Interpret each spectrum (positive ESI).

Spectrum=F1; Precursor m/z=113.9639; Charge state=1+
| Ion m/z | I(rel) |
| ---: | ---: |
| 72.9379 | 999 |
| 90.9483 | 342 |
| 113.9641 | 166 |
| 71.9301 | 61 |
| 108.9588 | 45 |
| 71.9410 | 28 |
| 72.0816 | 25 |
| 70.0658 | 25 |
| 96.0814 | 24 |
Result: Likely iron adduct ion: FeC2H4NO+. tR 3 s.

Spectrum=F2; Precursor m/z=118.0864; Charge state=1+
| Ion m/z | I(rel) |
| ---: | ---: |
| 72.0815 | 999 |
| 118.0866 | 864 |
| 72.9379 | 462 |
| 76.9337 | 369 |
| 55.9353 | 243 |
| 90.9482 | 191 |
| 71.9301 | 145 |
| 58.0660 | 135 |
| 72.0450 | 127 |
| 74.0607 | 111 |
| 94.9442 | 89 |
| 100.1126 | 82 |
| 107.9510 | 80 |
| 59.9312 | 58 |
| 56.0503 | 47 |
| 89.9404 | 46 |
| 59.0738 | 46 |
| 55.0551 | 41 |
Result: The ion is C5H12NO2+. tR 4 s.

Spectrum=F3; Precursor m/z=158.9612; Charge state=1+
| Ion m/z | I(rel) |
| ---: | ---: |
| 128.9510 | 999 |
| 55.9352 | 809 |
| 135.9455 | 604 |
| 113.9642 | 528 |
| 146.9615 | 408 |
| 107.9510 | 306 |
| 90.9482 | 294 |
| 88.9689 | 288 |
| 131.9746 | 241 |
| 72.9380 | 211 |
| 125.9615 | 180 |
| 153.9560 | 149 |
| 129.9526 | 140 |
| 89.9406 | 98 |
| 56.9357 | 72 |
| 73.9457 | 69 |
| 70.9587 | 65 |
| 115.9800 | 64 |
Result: Likely inorganic or metal-containing ion. tR 4 s.

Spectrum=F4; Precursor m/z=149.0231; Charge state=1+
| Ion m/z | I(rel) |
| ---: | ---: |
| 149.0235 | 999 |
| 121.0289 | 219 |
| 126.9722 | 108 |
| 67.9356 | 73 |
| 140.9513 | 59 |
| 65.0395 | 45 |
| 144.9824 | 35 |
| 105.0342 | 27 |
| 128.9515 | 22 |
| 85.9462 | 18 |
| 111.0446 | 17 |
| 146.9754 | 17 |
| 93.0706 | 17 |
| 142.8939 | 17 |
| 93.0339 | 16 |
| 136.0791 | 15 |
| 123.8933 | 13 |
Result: The ion is C8H5O3+. tR 5 s.

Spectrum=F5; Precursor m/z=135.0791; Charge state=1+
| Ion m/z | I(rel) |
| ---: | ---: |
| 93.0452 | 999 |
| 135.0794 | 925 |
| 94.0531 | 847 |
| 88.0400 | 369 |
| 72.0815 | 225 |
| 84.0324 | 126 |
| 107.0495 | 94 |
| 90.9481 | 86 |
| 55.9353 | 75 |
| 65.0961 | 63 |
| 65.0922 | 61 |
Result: Low-mass fragments fit 88.0400 C3H6NO2+, 72.0815 C4H10N+. tR 6 s.

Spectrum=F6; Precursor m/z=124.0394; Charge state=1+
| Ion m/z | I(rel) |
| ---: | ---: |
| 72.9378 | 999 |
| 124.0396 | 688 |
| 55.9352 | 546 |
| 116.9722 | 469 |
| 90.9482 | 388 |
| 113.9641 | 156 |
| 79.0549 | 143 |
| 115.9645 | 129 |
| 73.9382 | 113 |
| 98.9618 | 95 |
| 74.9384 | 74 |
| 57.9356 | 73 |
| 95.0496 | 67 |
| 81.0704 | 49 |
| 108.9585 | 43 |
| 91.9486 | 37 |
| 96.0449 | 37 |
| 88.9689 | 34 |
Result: Likely inorganic or metal-containing ion. tR 7 s.

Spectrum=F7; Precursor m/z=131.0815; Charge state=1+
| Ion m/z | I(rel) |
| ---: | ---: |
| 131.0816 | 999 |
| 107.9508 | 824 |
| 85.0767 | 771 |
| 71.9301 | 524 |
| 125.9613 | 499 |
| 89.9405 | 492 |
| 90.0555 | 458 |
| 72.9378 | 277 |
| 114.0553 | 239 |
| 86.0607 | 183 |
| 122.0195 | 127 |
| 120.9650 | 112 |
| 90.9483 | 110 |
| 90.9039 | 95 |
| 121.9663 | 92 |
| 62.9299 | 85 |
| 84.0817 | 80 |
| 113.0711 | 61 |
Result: Best ion formula, uncertain: C5H11N2O2+. tR 8 s.

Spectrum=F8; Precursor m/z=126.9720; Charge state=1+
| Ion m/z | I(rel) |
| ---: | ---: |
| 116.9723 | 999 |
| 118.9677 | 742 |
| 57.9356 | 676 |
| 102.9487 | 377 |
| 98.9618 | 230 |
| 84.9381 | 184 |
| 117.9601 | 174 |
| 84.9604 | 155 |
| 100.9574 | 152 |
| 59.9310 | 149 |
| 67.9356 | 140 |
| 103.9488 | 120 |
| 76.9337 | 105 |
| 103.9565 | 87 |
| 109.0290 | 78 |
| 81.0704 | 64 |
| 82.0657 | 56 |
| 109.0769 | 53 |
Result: Likely inorganic or metal-containing ion. tR 8 s.

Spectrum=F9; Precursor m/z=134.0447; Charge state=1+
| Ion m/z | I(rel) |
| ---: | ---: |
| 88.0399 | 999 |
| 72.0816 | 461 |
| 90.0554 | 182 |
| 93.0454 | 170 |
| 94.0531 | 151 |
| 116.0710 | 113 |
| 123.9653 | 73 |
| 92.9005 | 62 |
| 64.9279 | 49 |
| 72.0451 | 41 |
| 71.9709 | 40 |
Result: Tentatively Aspartic acid, NC(CC(=O)O)C(=O)O (C4H7NO4, [M+H]+). Class: Carboxylic acids and derivatives. tR 11 s.
Annotated peaks: 90.0554 C3H8NO2+; 88.0399 C3H6NO2+; 72.0451 C3H6NO+
Chance of each structure for C4H7NO4 [M+H]+: Aspartic acid, NC(CC(=O)O)C(=O)O 0.65; 2-(carboxyamino)propanoic acid, CC(NC(=O)O)C(=O)O 0.04; other 0.31

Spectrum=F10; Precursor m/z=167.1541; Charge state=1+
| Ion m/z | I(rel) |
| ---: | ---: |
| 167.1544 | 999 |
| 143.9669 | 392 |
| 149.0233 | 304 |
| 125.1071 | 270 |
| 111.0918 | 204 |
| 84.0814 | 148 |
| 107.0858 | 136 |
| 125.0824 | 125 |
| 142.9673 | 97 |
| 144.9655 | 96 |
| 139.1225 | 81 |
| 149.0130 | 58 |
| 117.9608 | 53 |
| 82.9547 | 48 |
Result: Neutral losses: C2H4 to 139.1225, C3H6 to 125.1071, C4H8 to 111.0918. Low-mass fragments fit 84.0814 C5H10N+. tR 18 s.

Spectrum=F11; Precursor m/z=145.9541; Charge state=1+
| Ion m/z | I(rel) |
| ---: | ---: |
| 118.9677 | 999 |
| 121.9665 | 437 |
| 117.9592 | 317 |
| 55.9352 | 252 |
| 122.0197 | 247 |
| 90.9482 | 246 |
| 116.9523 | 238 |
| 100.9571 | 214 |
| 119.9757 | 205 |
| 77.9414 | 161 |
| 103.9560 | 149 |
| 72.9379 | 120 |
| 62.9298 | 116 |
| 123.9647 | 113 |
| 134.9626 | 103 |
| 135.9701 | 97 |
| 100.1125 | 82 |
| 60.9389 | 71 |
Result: Likely inorganic or metal-containing ion. tR 22 s.

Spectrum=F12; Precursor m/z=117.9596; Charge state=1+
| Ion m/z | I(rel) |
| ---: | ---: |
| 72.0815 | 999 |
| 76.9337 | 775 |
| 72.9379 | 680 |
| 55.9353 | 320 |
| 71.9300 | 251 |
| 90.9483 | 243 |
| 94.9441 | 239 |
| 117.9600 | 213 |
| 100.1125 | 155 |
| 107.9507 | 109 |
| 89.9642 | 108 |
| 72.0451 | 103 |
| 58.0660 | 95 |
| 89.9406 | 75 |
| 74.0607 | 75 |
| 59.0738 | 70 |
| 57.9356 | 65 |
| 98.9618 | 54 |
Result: Likely inorganic or metal-containing ion. tR 22 s.

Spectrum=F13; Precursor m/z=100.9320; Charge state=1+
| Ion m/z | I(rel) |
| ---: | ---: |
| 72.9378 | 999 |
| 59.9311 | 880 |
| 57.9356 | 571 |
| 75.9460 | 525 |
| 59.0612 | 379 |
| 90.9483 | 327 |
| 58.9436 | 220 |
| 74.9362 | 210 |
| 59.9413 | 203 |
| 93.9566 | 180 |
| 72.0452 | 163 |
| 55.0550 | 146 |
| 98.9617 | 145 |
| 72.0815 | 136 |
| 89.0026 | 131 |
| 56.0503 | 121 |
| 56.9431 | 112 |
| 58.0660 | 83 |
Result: Likely inorganic or metal-containing ion. tR 23 s.

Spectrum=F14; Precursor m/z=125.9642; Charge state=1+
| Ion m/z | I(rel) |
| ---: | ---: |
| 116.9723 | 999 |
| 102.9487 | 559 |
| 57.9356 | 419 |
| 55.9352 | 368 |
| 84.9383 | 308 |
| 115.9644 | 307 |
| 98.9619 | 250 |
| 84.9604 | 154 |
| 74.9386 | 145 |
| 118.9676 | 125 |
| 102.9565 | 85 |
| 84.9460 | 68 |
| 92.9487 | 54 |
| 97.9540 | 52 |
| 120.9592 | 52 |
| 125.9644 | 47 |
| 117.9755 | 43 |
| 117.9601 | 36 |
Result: Likely inorganic or metal-containing ion. tR 23 s.

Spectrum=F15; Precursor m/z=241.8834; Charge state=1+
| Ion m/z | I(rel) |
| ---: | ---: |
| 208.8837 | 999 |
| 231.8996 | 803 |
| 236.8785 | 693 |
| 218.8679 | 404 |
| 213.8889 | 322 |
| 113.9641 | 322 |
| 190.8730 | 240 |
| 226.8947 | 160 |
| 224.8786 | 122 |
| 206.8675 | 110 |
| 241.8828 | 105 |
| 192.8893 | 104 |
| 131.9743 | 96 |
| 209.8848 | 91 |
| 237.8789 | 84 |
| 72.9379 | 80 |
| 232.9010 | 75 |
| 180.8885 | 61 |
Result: Likely inorganic or metal-containing ion. tR 24 s.

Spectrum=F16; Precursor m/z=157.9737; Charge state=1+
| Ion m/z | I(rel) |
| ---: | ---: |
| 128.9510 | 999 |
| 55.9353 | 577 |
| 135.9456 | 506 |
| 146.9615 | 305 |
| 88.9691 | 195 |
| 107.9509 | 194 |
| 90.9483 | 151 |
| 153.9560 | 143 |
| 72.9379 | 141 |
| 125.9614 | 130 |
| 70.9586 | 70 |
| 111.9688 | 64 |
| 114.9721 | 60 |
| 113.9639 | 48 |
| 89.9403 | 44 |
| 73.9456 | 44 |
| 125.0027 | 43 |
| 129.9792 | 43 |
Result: Likely inorganic or metal-containing ion. tR 24 s.

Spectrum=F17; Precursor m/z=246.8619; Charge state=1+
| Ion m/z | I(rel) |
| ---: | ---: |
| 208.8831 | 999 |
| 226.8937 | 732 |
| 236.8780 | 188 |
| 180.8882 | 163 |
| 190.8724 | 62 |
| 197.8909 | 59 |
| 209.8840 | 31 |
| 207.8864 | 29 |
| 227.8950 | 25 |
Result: Likely inorganic or metal-containing ion. tR 24 s.

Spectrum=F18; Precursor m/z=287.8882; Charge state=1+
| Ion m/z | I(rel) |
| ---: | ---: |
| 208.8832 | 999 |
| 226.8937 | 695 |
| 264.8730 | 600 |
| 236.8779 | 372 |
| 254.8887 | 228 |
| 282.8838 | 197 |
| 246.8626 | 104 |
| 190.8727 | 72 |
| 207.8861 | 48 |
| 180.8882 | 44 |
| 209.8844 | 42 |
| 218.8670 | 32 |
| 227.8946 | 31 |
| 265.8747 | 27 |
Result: Likely inorganic or metal-containing ion. tR 24 s.

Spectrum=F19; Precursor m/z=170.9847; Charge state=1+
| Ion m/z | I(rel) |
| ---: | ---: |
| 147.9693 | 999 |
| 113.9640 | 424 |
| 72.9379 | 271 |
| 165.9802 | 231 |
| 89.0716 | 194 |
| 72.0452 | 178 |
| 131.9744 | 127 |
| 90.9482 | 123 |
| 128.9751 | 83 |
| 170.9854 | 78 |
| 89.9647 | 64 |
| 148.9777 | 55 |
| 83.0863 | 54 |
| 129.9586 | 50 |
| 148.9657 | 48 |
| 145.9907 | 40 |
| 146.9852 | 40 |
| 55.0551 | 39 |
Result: Unassigned. tR 25 s.

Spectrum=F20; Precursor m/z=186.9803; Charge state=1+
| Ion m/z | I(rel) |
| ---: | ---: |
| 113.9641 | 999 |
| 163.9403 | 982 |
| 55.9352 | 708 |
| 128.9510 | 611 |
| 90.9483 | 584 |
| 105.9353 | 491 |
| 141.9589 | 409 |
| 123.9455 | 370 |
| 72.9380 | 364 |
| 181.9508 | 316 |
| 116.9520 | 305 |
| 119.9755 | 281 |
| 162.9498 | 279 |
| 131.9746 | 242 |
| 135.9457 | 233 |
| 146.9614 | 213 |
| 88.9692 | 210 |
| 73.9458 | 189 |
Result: Likely inorganic or metal-containing ion. tR 25 s.

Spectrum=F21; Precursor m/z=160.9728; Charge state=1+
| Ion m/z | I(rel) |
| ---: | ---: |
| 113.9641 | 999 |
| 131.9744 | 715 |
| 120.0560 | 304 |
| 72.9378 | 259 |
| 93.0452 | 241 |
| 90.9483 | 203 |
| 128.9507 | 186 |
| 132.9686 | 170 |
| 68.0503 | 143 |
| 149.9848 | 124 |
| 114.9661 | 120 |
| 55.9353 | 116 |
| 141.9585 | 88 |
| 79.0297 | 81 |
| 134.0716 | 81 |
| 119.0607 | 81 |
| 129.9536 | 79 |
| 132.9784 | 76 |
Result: Likely inorganic or metal-containing ion. tR 26 s.

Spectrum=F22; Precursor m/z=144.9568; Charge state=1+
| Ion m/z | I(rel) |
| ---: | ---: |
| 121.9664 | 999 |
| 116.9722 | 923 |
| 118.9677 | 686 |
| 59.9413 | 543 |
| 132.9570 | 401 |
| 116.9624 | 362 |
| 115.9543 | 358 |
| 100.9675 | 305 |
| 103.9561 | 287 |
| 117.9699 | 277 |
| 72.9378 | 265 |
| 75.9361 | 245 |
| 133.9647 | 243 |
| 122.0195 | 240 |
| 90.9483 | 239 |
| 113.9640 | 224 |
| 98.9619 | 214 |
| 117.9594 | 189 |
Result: Likely inorganic or metal-containing ion. tR 27 s.

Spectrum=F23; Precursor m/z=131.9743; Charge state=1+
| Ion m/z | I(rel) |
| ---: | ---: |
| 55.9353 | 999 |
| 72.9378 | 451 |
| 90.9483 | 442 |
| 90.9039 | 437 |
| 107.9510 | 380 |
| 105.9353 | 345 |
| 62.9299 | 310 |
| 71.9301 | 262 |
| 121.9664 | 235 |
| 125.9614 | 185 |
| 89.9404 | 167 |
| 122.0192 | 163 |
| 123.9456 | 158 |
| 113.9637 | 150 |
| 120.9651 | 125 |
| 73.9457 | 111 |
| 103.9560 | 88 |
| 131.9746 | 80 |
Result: Likely inorganic or metal-containing ion. tR 28 s.

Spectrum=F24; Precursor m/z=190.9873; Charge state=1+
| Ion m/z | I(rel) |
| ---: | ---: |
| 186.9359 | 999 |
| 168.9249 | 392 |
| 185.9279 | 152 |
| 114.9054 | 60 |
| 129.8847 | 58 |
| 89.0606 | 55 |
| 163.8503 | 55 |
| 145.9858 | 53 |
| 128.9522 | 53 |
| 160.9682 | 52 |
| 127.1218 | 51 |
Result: Unassigned. tR 29 s.

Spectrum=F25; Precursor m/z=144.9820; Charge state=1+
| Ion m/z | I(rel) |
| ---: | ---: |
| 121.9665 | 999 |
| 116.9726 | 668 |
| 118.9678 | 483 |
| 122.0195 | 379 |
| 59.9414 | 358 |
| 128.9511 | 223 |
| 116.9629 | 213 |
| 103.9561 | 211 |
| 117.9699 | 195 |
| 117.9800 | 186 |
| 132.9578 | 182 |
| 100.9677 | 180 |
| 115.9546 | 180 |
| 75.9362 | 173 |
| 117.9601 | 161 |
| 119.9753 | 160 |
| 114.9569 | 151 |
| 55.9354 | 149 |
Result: No annotation. tR 30 s.

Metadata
MS platform: Q Exactive
Run details: run type: blank
Project: samples run for paper
MassIVE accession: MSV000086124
